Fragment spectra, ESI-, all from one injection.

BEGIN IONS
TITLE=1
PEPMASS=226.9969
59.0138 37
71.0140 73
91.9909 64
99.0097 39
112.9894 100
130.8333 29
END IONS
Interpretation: Likely magnesium adduct ion: MgC8H8O4Cl-. Confidence 0.55. RT = 414 s Energy setting: 53.

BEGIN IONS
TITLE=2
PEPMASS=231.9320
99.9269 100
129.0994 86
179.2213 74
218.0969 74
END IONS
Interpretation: Reads as inorganic or metal-containing ion. A better scan would help confirm this. Confidence 0.78. RT = 378 s Energy setting: 53.

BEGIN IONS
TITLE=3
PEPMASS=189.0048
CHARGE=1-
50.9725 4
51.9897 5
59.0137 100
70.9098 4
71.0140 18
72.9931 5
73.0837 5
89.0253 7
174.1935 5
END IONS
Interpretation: Candidate ion formulas, none certain: C7H9O2S2- (score 0.24, explains 48%). RT = 387 s Energy setting: 53.

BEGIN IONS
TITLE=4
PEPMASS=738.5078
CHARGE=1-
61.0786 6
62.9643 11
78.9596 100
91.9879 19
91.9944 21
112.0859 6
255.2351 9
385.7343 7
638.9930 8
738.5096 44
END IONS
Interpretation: Best ion formula, uncertain: C41H73NO8P-. A better scan would help confirm this. Confidence 0.81. RT = 398 s Energy setting: 53.
Peak formulas, by exact mass: 738.5096: C41H73NO8P- (precursor); 78.9596: O3P-

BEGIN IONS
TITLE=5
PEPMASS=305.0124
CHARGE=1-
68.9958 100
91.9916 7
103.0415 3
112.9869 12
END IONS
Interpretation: Likely formula C6H8O7 ([M+CF3COO]-, ion C8H8F3O9-). This ion alone may not settle the call. Confidence 0.79. RT = 418 s Energy setting: 53.
Peak formulas, by exact mass: 68.9958: CF3-

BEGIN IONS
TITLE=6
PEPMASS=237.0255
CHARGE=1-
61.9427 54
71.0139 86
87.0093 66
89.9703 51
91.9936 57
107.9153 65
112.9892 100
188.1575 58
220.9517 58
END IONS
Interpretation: Best ion formula, uncertain: C7H9O9-. This ion alone may not settle the call. Much of the strong signal is not assigned to this ion. RT = 414 s Energy setting: 53.

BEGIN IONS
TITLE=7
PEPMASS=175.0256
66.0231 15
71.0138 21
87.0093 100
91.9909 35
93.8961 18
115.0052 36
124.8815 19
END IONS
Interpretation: Possibly a dimer of the ion at 87.0093. Mass differences fit C2H4O2 to 115.0052. RT = 414 s Energy setting: 53.

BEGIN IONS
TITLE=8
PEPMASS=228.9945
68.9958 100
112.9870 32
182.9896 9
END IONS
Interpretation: Best ion formula, uncertain: C4H3F6O4-. Confidence 0.84. RT = 394 s Energy setting: 53.
Peak formulas, by exact mass: 182.9896: C3HF6O2-; 68.9958: CF3-

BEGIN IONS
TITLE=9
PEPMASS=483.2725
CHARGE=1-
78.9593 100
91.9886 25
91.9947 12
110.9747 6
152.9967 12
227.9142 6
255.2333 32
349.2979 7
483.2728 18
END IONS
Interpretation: Tentatively the lipid LPG 16:0 (C22H45O9P, [M-H]-). Confidence 0.55. RT = 388 s Energy setting: 53.
Peak formulas, by exact mass: 483.2728: C22H44O9P- (precursor); 255.2333: C16H31O2-; 152.9967: C3H6O5P-; 78.9593: O3P-

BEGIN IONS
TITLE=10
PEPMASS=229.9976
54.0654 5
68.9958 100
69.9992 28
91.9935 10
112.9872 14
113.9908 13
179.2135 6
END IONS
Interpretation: Best ion formula, uncertain: C4H3F6O4-. What was isolated is the M+1 isotope of that ion. Confidence 0.71. RT = 410 s Energy setting: 53.

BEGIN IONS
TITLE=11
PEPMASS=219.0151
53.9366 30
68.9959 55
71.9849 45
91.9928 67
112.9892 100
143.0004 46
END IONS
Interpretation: Best ion formula, uncertain: C7H7O8-. This ion alone may not settle the call. Much of the strong signal is not assigned to this ion. RT = 421 s Energy setting: 53.

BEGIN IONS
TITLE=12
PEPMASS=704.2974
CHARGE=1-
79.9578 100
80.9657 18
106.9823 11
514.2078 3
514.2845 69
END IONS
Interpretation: Candidate ion formulas, none certain: C39H44F2N3O5S- (score 0.40, explains 73%). RT = 385 s Energy setting: 53.

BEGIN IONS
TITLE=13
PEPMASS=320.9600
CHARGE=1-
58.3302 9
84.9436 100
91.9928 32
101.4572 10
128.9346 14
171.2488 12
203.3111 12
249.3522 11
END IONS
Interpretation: Reads as inorganic or metal-containing ion. Confidence 0.80. RT = 421 s Energy setting: 53.

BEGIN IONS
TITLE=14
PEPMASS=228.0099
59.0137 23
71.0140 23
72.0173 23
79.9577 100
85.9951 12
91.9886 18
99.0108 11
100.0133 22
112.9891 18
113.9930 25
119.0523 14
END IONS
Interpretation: Candidate ion formulas, none certain: C5H11NO5PS- (score 0.10, explains 37%). The spectrum may be mixed. RT = 424 s Energy setting: 53.

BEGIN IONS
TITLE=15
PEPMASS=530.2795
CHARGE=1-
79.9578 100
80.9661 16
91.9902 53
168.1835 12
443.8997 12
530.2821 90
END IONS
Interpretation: Likely formula C26H45NO8S ([M-H]-, ion C26H44NO8S-). Class: Steroids and steroid derivatives. A better scan would help confirm this. Confidence 0.77. RT = 404 s Energy setting: 53.
Peak formulas, by exact mass: 530.2821: C26H44NO8S- (precursor); 80.9661: HO3S-

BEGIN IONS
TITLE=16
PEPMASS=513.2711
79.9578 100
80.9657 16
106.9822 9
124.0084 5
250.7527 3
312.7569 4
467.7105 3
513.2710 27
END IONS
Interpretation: Best ion formula, uncertain: C26H42NO7S-. What was isolated is the M+1 isotope of that ion. Confidence 0.69. RT = 411 s Energy setting: 53.

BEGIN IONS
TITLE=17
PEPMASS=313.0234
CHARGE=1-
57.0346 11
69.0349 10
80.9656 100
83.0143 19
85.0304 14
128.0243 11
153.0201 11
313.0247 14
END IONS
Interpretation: Candidate ion formulas, none certain: C9H13O10S- (score 0.49, explains 67%). RT = 414 s Energy setting: 53.

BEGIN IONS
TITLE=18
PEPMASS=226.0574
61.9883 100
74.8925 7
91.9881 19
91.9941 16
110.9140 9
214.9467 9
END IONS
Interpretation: Candidate ion formulas, none certain: C7H16NO3S2- (score 0.11, explains 52%). RT = 375 s Energy setting: 53.

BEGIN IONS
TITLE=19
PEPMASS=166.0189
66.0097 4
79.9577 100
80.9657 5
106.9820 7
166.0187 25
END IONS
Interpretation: Reads as inorganic or metal-containing ion. Confidence 0.80. RT = 424 s Energy setting: 53.

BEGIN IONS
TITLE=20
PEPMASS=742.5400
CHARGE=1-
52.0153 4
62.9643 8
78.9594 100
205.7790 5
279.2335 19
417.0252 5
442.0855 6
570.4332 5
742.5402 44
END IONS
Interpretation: Best ion formula, uncertain: C41H77NO8P-. A better scan would help confirm this. Confidence 0.81. RT = 401 s Energy setting: 53.
Peak formulas, by exact mass: 742.5402: C41H77NO8P- (precursor); 279.2335: C18H31O2-; 78.9594: O3P-

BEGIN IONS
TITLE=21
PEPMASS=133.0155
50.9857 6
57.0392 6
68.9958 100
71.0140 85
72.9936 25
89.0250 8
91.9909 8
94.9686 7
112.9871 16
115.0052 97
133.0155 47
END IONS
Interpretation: Best ion formula, uncertain: C5HN4O-. A better scan would help confirm this. RT = 417 s Energy setting: 53.

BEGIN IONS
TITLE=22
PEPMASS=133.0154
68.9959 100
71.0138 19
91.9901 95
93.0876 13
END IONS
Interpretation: Best ion formula, uncertain: C5HN4O-. A better scan would help confirm this. Much of the strong signal is not assigned to this ion. The spectrum may be mixed. RT = 391 s Energy setting: 53.

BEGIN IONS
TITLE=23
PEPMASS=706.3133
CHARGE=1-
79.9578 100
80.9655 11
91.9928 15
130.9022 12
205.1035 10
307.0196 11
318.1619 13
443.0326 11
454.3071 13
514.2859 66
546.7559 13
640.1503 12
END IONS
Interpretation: Candidate ion formulas, none certain: C39H46F2N3O5S- (score 0.31, explains 74%); C42H45FN3O4S- (score 0.21, explains 74%). RT = 382 s Energy setting: 53.

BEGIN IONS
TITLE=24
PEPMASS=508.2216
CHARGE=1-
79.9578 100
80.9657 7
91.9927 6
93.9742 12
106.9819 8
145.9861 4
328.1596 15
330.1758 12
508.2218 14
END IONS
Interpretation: Mass differences fit C6H12O6 to 328.1596. Candidate ion formulas, none certain: C22H38NO10S- (score 0.18, explains 72%). RT = 391 s Energy setting: 53.

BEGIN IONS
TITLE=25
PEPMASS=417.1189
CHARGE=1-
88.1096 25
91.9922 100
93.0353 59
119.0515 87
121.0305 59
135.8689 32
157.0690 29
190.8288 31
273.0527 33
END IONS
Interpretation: Composition C21H21O9-; not identified further. A better scan would help confirm this. Much of the strong signal is not assigned to this ion. RT = 372 s Energy setting: 53.

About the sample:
Acquired on: Thermo Q Exactive Orbitrap
This injection: run type: pooled QC; treatment group: Quality Control; chromatography: HILIC; Merck SeQuant ZIC-HILIC (150 x 2.1 mm, 5 µm); material: Duodenum; sample source: Quality Control
Study: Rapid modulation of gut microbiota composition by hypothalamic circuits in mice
